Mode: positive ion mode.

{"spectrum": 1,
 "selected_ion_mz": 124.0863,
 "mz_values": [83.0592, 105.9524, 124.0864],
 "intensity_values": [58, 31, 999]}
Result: The ion is C6H10N3+. A better scan would help confirm this. RT = 575 s.
Fragment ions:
- 83.0592: C4H7N2+ (C2H3N lost)
- 124.0864: C6H10N3+ (precursor)

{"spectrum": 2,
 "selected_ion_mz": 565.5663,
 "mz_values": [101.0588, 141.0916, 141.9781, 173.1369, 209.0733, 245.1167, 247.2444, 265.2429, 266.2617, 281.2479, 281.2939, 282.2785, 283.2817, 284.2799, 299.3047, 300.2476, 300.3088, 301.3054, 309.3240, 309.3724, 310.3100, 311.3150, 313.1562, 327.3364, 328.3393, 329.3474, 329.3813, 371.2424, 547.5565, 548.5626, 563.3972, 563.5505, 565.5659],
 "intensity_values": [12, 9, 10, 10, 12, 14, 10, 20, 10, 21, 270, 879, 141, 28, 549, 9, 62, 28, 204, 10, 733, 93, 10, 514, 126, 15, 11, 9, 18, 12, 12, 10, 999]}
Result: Likely N-[2-(hexadecanoylamino)ethyl]octadecanamide, CCCCCCCCCCCCCCCCCC(=O)NCCNC(=O)CCCCCCCCCCCCCCC or a close isomer (C36H72N2O2, [M+H]+). Likely class: Fatty Acyls. RT = 573 s.
Ranked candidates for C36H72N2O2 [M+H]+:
- N-[2-(hexadecanoylamino)ethyl]octadecanamide, CCCCCCCCCCCCCCCCCC(=O)NCCNC(=O)CCCCCCCCCCCCCCC 0.73
- not listed 0.27
Fragment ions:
- 281.2939: C18H37N2+
- 282.2785: C18H36NO+
- 299.3047: C18H39N2O+
- 309.3240: C20H41N2+
- 310.3100: C20H40NO+
- 327.3364: C20H43N2O+
- 565.5659: C36H73N2O2+ (precursor)

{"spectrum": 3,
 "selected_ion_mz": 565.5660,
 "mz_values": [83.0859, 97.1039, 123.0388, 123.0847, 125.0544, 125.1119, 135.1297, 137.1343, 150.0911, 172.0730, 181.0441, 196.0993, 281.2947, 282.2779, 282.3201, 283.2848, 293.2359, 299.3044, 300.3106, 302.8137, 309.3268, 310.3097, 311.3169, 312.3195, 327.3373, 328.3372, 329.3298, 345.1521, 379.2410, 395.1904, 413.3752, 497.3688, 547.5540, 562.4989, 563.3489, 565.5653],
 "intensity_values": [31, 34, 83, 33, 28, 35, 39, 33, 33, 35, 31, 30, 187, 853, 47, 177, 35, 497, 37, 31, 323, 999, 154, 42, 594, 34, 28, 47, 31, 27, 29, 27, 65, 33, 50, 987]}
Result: Likely N-[2-(hexadecanoylamino)ethyl]octadecanamide, CCCCCCCCCCCCCCCCCC(=O)NCCNC(=O)CCCCCCCCCCCCCCC or a close isomer (C36H72N2O2, [M+H]+). RT = 572 s.
Ranked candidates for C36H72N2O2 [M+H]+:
- N-[2-(hexadecanoylamino)ethyl]octadecanamide, CCCCCCCCCCCCCCCCCC(=O)NCCNC(=O)CCCCCCCCCCCCCCC 0.71
- not listed 0.29
Fragment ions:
- 281.2947: C18H37N2+
- 282.2779: C18H36NO+
- 299.3044: C18H39N2O+
- 309.3268: C20H41N2+
- 310.3097: C20H40NO+
- 327.3373: C20H43N2O+
- 547.5540: C36H71N2O+ (H2O lost)
- 565.5653: C36H73N2O2+ (precursor)

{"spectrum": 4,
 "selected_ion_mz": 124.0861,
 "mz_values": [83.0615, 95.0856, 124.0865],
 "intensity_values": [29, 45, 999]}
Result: Best ion formula, uncertain: C6H10N3+. A better scan would help confirm this. RT = 561 s

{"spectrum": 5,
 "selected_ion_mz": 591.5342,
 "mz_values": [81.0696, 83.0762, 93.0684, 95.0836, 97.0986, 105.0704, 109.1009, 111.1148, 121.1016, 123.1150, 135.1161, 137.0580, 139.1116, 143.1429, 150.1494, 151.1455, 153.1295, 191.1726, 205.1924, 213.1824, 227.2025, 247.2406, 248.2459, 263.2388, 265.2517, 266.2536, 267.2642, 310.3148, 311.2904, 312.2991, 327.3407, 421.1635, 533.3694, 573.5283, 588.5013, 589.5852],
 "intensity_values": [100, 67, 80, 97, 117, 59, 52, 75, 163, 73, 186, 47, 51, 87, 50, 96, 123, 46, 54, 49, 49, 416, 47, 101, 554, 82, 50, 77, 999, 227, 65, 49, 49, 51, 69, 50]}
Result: The ion is C38H71O4+. A better scan would help confirm this. RT = 547 s.
Fragment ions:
- 81.0696: C6H9+
- 105.0704: C8H9+
- 109.1009: C8H13+
- 121.1016: C9H13+
- 135.1161: C10H15+
- 139.1116: C9H15O+
- 143.1429: C9H19O+
- 247.2406: C18H31+
- 265.2517: C18H33O+

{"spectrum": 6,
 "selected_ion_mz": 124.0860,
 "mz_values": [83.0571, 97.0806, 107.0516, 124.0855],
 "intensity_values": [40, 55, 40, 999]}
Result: The ion is C6H10N3+. A better scan would help confirm this. RT = 579 s

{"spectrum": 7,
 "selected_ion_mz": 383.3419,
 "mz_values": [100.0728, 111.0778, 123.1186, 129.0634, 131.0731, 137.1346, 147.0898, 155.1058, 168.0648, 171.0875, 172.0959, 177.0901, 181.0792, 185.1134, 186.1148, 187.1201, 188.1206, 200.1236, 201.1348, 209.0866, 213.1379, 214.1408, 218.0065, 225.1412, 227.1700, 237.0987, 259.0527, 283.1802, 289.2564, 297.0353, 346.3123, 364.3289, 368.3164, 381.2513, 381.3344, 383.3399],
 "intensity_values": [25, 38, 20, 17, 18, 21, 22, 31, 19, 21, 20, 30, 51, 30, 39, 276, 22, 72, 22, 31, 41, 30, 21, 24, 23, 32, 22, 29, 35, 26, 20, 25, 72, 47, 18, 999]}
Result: Best ion formula, uncertain: C26H43N2+. A better scan would help confirm this. RT = 562 s

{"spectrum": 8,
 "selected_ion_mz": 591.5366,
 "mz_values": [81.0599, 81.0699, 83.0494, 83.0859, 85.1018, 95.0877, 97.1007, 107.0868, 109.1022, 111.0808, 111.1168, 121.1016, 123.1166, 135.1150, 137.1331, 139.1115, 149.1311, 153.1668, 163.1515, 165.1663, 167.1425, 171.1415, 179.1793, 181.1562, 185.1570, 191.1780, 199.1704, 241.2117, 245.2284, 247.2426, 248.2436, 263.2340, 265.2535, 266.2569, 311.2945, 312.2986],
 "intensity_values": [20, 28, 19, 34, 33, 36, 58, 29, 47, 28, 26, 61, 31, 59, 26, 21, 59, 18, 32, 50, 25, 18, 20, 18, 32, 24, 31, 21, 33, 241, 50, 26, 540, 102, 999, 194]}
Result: Best ion formula, uncertain: C38H71O4+. A better scan would help confirm this. RT = 549 s.
Fragment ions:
- 97.1007: C7H13+
- 121.1016: C9H13+
- 149.1311: C11H17+
- 247.2426: C18H31+
- 311.2945: C20H39O2+

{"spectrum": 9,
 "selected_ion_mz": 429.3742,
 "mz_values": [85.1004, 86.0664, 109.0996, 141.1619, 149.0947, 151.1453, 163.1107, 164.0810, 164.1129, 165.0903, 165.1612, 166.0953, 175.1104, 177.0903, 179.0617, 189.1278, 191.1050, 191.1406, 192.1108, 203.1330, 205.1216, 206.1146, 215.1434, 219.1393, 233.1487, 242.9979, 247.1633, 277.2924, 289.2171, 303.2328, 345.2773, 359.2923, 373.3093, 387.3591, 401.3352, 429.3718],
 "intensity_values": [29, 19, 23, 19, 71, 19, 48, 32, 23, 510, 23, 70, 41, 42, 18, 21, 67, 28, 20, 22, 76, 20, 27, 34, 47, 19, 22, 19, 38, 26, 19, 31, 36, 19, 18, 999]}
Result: Best ion formula, uncertain: C29H49O2+. RT = 556 s.
Fragment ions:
- 85.1004: C6H13+
- 149.0947: C10H13O+
- 163.1107: C11H15O+
- 165.0903: C10H13O2+
- 175.1104: C12H15O+
- 177.0903: C11H13O2+
- 189.1278: C13H17O+
- 191.1050: C12H15O2+
- 205.1216: C13H17O2+
- 215.1434: C15H19O+
- 359.2923: C24H39O2+ (C5H10 lost)
- 373.3093: C25H41O2+ (C4H8 lost)
- 429.3718: C29H49O2+ (precursor)

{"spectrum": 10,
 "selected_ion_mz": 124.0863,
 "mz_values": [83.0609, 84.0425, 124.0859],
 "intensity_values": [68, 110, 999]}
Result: The ion is C6H10N3+. A better scan would help confirm this. RT = 564 s

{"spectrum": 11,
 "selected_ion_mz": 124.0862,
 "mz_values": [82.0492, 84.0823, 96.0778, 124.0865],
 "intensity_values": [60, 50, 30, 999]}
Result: The ion is C6H10N3+. A better scan would help confirm this. RT = 584 s

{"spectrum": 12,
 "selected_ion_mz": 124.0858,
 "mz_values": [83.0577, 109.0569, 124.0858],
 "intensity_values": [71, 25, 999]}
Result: The ion is C6H10N3+. A better scan would help confirm this. RT = 585 s

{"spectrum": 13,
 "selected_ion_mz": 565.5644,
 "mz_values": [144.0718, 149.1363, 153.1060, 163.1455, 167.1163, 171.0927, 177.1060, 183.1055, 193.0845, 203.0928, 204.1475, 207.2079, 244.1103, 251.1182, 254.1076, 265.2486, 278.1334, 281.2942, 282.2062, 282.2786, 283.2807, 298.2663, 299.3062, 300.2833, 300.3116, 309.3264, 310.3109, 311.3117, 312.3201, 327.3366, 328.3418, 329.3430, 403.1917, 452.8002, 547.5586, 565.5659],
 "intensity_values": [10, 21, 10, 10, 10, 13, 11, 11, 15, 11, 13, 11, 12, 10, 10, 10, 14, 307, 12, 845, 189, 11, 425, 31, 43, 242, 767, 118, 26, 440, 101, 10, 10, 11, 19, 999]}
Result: Likely N-[2-(hexadecanoylamino)ethyl]octadecanamide, CCCCCCCCCCCCCCCCCC(=O)NCCNC(=O)CCCCCCCCCCCCCCC or a close isomer (C36H72N2O2, [M+H]+). Likely class: Fatty Acyls. RT = 573 s.
Ranked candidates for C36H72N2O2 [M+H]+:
- N-[2-(hexadecanoylamino)ethyl]octadecanamide, CCCCCCCCCCCCCCCCCC(=O)NCCNC(=O)CCCCCCCCCCCCCCC 0.73
- not listed 0.27
Fragment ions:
- 281.2942: C18H37N2+
- 282.2786: C18H36NO+
- 299.3062: C18H39N2O+
- 309.3264: C20H41N2+
- 310.3109: C20H40NO+
- 327.3366: C20H43N2O+
- 565.5659: C36H73N2O2+ (precursor)

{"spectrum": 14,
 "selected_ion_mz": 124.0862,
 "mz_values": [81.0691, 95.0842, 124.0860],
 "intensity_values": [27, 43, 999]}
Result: Best ion formula, uncertain: C6H10N3+. RT = 562 s

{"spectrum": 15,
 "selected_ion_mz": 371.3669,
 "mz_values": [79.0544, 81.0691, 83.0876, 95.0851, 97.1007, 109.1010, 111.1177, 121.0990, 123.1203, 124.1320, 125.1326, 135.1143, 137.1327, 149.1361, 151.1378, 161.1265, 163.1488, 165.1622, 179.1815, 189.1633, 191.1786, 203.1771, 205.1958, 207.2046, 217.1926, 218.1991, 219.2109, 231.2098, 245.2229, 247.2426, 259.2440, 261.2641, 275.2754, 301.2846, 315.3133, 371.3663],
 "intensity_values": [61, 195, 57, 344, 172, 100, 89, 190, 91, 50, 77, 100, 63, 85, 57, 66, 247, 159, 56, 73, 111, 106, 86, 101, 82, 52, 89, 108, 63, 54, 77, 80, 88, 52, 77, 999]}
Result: The ion is C27H47+. A better scan would help confirm this. RT = 569 s

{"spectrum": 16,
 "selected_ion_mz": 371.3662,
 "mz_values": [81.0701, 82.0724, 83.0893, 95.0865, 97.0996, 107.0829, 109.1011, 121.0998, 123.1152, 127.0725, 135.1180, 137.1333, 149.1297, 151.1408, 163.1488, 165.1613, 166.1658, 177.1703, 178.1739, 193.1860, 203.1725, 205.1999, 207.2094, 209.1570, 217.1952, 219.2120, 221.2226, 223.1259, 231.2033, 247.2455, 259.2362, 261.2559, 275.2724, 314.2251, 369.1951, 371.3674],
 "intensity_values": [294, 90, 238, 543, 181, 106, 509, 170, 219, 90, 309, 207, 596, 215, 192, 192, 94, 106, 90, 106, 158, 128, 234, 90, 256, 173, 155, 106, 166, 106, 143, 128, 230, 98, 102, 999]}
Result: The ion is C27H47+. A better scan would help confirm this. RT = 567 s

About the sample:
Source: Homo sapiens
Instrument: maXis
Study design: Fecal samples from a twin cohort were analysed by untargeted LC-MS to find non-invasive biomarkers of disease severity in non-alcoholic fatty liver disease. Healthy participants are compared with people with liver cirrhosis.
Material: feces
Clinical group: healthy
Method: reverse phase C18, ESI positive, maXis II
Extract: methanol-water (1:1)
Dataset: twin study
MassIVE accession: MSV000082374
